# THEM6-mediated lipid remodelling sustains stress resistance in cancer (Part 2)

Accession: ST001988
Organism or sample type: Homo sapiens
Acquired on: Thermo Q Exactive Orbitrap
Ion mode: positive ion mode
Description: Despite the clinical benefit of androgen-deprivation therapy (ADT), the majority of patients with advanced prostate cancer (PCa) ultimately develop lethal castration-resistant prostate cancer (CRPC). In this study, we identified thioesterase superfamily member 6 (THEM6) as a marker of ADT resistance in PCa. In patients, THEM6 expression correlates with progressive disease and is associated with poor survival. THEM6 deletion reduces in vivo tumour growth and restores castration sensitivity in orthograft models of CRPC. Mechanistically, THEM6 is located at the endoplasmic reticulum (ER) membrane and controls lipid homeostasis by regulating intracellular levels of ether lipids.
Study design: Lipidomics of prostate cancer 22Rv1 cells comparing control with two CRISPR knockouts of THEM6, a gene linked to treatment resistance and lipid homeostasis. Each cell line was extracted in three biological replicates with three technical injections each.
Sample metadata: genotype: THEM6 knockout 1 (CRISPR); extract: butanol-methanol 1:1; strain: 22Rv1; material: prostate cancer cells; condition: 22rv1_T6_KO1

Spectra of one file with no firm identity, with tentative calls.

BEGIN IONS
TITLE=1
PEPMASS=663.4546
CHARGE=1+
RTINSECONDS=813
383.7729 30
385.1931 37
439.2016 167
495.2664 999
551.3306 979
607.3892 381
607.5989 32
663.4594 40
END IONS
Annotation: [M+H]+ of C42H63O4P, probably Tris(2,4-di-tert-butylphenyl)phosphate, CC(C)(C)c1ccc(OP(=O)(Oc2ccc(C(C)(C)C)cc2C(C)(C)C)Oc2ccc(C(C)(C)C)cc2C(C)(C)C)c(C(C)(C)C)c1. Likely class: Organic phosphoric acids and derivatives. Confidence 0.80.
Peak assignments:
- m/z 663.4594 C42H64O4P+ (precursor)
- m/z 607.3892 C38H56O4P+ (C4H8 lost)
- m/z 551.3306 C34H48O4P+ (C8H16 lost)
- m/z 495.2664 C30H40O4P+ (C12H24 lost)
- m/z 439.2016 C26H32O4P+
Structure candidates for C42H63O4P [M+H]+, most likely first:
- Tris(2,4-di-tert-butylphenyl)phosphate, CC(C)(C)c1ccc(OP(=O)(Oc2ccc(C(C)(C)C)cc2C(C)(C)C)Oc2ccc(C(C)(C)C)cc2C(C)(C)C)c(C(C)(C)C)c1 (0.80)
- tris(3,5-ditert-butylphenyl) phosphate, CC(C)(C)c1cc(OP(=O)(Oc2cc(C(C)(C)C)cc(C(C)(C)C)c2)Oc2cc(C(C)(C)C)cc(C(C)(C)C)c2)cc(C(C)(C)C)c1 (0.04)
- other (0.16)

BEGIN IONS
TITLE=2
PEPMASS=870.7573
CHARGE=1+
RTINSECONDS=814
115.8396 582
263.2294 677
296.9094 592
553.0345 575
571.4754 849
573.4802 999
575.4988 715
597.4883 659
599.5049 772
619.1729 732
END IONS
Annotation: Ion formula C55H100NO6+; adduct and structure open.

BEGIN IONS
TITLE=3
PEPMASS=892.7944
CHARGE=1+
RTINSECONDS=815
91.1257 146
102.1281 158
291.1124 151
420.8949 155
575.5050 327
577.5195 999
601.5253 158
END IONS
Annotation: Tentative composition C55H106NO7+.
Peak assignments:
- m/z 577.5195 C37H69O4+
- m/z 575.5050 C37H67O4+

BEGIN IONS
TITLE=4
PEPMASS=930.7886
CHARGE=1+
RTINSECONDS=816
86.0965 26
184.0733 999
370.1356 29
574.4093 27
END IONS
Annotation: Likely formula C54H108NO8P ([M+H]+, ion C54H109NO8P+). Likely class: Glycerophospholipids. Confidence 0.89.
Peak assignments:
- m/z 184.0733 C5H15NO4P+

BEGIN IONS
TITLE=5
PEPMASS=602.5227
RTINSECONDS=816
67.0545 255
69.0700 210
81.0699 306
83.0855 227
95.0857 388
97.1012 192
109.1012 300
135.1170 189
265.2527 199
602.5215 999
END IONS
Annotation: Tentative composition C39H69O4+.

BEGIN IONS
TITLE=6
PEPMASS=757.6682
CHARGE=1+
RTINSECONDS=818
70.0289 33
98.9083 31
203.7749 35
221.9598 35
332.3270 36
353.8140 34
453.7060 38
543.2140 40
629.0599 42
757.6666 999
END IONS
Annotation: Ion formula C47H90NaO5+; adduct and structure open. This ion alone may not settle the call.

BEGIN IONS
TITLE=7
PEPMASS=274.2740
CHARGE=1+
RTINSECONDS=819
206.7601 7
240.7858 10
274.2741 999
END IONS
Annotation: Tentative composition C16H36NO2+. A better scan would help confirm this.

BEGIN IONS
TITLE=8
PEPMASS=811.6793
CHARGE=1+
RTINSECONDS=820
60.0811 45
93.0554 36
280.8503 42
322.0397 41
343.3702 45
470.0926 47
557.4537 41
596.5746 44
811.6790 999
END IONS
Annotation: Ion formula C50H92NaO6+; adduct and structure open. This ion alone may not settle the call.

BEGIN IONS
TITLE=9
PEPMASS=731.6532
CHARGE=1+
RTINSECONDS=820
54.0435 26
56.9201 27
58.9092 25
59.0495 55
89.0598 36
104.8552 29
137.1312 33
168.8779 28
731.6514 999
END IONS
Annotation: Ion formula C45H88NaO5+; adduct and structure open. This ion alone may not settle the call.

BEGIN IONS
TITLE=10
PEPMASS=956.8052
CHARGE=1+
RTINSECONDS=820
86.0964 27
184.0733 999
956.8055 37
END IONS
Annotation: A weak lead: PC 48:1, C56H110NO8P, [M+H]+. Confidence 0.68.
Peak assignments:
- m/z 956.8055 C56H111NO8P+ (precursor)
- m/z 184.0733 C5H15NO4P+

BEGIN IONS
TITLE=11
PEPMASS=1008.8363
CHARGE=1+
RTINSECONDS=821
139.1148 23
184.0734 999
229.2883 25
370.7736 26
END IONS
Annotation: Likely the lipid PC 52:3 (C60H114NO8P, [M+H]+). Confidence 0.81.
Peak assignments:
- m/z 184.0734 C5H15NO4P+

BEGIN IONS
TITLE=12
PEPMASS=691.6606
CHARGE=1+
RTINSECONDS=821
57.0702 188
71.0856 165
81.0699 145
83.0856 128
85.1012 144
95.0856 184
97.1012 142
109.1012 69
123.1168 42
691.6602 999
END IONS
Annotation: Tentative composition C45H87O4+. Confidence 0.69.
Peak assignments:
- m/z 691.6602 C45H87O4+ (precursor)
- m/z 123.1168 C9H15+
- m/z 109.1012 C8H13+
- m/z 97.1012 C7H13+
- m/z 95.0856 C7H11+
- m/z 85.1012 C6H13+
- m/z 83.0856 C6H11+
- m/z 81.0699 C6H9+
- m/z 71.0856 C5H11+
- m/z 57.0702 C4H9+

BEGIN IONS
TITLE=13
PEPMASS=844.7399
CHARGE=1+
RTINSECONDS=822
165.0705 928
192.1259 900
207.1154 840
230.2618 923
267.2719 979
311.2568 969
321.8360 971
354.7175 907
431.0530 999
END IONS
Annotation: Tentative composition C53H98NO6+. Some main peaks are unassigned, so the spectrum may be mixed.

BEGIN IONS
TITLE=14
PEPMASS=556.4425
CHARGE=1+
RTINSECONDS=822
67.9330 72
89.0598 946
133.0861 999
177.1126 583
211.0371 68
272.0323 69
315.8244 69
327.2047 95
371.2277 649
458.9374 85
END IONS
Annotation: Likely Octaethylene glycol monododecyl ether, CCCCCCCCCCCCOCCOCCOCCOCCOCCOCCOCCOCCO or a close isomer (C28H58O9, [M+NH4]+). Likely class: Organooxygen compounds. Confidence 0.74.
Peak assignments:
- m/z 371.2277 C16H35O9+ (C12H27N lost)
- m/z 177.1126 C8H17O4+
- m/z 133.0861 C6H13O3+
- m/z 89.0598 C4H9O2+
Structure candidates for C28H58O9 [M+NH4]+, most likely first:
- Octaethylene glycol monododecyl ether, CCCCCCCCCCCCOCCOCCOCCOCCOCCOCCOCCOCCO (0.74)
- other (0.26)

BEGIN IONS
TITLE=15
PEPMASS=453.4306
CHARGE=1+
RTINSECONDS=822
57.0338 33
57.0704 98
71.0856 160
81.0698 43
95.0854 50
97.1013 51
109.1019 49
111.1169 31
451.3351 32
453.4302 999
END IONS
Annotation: Tentative composition C29H57O3+. Confidence 0.71.
Peak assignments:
- m/z 453.4302 C29H57O3+ (precursor)
- m/z 111.1169 C8H15+
- m/z 109.1019 C8H13+
- m/z 97.1013 C7H13+
- m/z 95.0854 C7H11+
- m/z 81.0698 C6H9+
- m/z 71.0856 C5H11+
- m/z 57.0704 C4H9+
- m/z 57.0338 C3H5O+
